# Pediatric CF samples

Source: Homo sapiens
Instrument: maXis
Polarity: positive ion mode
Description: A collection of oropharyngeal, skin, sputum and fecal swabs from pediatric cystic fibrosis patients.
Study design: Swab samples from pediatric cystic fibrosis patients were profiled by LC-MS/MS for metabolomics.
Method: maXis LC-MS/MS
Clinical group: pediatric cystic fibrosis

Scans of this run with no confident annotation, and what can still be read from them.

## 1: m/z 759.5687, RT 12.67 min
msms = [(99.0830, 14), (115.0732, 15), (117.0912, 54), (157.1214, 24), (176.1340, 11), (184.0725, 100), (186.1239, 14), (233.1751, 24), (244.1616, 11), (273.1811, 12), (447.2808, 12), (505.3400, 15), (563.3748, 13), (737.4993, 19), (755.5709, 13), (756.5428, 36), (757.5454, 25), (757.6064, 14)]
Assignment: Tentative composition C42H81NO8P+. The selected precursor is its M+1 isotope peak.

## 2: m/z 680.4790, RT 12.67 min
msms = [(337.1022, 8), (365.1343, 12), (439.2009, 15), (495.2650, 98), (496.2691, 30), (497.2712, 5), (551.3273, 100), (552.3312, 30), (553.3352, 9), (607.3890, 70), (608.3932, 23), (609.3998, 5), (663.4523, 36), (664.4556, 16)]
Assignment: Likely Tris(2,4-di-tert-butylphenyl)phosphate, CC(C)(C)c1ccc(OP(=O)(Oc2ccc(C(C)(C)C)cc2C(C)(C)C)Oc2ccc(C(C)(C)C)cc2C(C)(C)C)c(C(C)(C)C)c1 (C42H63O4P, [M+NH4]+). Confidence 0.80.
Structure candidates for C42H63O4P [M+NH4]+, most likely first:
- Tris(2,4-di-tert-butylphenyl)phosphate, CC(C)(C)c1ccc(OP(=O)(Oc2ccc(C(C)(C)C)cc2C(C)(C)C)Oc2ccc(C(C)(C)C)cc2C(C)(C)C)c(C(C)(C)C)c1, p=80%
- other, p=20%
Fragment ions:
- 663.4523 C42H64O4P+ (loss of NH3)
- 607.3890 C38H56O4P+ (loss of C4H11N)
- 551.3273 C34H48O4P+ (loss of C8H19N)
- 495.2650 C30H40O4P+ (loss of C12H27N)
- 439.2009 C26H32O4P+

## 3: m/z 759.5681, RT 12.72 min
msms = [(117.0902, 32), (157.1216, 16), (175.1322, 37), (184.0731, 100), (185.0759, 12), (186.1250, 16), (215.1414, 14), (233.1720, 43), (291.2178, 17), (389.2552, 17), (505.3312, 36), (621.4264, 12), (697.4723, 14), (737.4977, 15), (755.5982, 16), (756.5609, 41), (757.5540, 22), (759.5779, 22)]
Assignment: Tentatively the lipid PC 34:2 (C42H80NO8P, [M+H]+). The selected precursor is its M+1 isotope peak. Confidence 0.59.

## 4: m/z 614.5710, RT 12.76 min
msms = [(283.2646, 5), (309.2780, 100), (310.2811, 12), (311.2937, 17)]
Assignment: Likely formula C37H72O5 ([M+NH4]+, ion C37H76NO5+). Confidence 0.80.
Fragment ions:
- 311.2937 C20H39O2+
- 309.2780 C20H37O2+

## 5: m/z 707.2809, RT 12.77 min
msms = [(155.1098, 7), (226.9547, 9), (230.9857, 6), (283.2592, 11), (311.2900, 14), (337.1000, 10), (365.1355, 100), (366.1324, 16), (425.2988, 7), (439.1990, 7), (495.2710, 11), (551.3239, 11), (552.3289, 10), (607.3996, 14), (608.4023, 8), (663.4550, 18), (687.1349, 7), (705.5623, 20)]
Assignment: Tentative composition C40H44NaO10+.

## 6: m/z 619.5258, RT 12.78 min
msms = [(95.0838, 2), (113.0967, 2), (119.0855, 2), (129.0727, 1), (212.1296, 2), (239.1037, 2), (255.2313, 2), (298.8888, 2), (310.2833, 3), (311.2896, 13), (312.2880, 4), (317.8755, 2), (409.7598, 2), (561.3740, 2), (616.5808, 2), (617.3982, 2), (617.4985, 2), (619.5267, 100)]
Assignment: Tentative composition C39H71O5+. A better scan would help confirm this.

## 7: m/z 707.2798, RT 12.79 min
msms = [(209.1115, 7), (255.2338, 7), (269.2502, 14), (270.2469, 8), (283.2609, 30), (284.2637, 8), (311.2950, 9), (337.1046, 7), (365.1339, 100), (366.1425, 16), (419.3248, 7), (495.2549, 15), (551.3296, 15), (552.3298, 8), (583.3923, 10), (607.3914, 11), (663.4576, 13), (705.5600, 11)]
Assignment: Tentative composition C40H44NaO10+. Confidence 0.68.
Fragment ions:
- 366.1425 C20H23NaO5+•
- 365.1339 C20H22NaO5+

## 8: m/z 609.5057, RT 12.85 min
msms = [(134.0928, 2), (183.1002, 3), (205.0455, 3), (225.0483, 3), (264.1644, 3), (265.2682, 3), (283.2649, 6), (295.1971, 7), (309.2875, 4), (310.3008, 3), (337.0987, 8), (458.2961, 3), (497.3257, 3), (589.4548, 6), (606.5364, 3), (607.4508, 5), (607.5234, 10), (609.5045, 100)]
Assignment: Tentative composition C37H69O6+. A better scan would help confirm this.

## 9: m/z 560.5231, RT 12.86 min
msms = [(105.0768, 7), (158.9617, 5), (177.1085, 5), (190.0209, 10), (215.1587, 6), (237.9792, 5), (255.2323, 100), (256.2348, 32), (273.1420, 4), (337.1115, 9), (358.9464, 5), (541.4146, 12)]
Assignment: Likely formula C33H66O5 ([M+NH4]+, ion C33H70NO5+). A better scan would help confirm this. Confidence 0.75.
Fragment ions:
- 255.2323 C16H31O2+

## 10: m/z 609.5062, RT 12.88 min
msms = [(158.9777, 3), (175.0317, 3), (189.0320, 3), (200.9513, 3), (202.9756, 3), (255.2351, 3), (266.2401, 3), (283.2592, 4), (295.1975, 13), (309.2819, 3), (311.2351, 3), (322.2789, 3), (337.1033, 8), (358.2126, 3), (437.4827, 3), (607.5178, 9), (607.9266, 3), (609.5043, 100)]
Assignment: Tentative composition C37H69O6+. A better scan would help confirm this.

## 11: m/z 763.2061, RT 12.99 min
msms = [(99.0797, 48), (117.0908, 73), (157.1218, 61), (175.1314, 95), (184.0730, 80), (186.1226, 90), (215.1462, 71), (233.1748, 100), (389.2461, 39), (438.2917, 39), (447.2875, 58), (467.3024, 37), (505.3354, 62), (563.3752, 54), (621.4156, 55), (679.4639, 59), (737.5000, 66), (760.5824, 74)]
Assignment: Fragments with one fitting formula: 157.1218 C9H17O2+, 117.0908 C6H13O2+.

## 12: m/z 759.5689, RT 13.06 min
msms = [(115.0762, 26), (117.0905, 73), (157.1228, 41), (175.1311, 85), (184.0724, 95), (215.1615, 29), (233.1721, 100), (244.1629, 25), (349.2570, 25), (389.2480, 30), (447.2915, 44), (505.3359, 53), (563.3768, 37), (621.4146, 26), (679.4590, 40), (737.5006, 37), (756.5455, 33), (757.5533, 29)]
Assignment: Tentative composition C42H81NO8P+. The selected precursor is its M+1 isotope peak.

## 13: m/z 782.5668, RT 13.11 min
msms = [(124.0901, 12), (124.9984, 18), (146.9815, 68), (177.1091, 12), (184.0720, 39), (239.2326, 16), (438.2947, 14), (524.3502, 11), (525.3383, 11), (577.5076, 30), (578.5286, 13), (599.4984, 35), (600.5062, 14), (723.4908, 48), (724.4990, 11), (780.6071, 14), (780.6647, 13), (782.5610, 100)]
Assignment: Losses from the precursor: C3H9N to 723.4908. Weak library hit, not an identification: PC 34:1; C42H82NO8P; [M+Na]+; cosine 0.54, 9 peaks.

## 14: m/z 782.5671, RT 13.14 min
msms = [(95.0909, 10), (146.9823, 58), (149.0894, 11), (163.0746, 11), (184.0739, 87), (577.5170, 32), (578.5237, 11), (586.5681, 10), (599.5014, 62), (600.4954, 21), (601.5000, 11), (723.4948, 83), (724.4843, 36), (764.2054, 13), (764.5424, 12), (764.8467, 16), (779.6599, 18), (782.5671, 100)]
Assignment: Tentative composition C44H81NO8P+.

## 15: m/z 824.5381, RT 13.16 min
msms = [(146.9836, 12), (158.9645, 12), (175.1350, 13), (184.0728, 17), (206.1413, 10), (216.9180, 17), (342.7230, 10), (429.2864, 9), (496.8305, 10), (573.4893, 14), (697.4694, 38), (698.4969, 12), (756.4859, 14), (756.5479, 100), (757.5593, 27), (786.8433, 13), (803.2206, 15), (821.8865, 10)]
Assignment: Tentative composition C43H80NNaO10P+. Another ion of the same compound would help confirm this. Confidence 0.87.
Fragment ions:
- 757.5593 C42H80NO8P+•
- 175.1350 C12H17N+•
- 146.9836 C4H4O4P+

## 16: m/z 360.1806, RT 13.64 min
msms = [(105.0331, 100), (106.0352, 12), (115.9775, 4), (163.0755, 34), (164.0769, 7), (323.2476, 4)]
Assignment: Tentative composition C20H26NO5+. A better scan would help confirm this. Confidence 0.89.
Fragment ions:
- 163.0755 C10H11O2+ (loss of C10H15NO3)
- 105.0331 C7H5O+

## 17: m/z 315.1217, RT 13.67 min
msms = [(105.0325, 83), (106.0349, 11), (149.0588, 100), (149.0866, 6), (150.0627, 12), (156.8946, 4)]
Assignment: Tentatively Diethylene glycol dibenzoate, O=C(OCCOCCOC(=O)c1ccccc1)c1ccccc1 (C18H18O5, [M+H]+). Class: Benzene and substituted derivatives. A better scan would help confirm this. Confidence 0.68.
Structure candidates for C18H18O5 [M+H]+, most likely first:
- Diethylene glycol dibenzoate, O=C(OCCOCCOC(=O)c1ccccc1)c1ccccc1, p=68%
- other, p=32%
Fragment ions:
- 149.0588 C9H9O2+ (loss of C9H10O3)
- 105.0325 C7H5O+
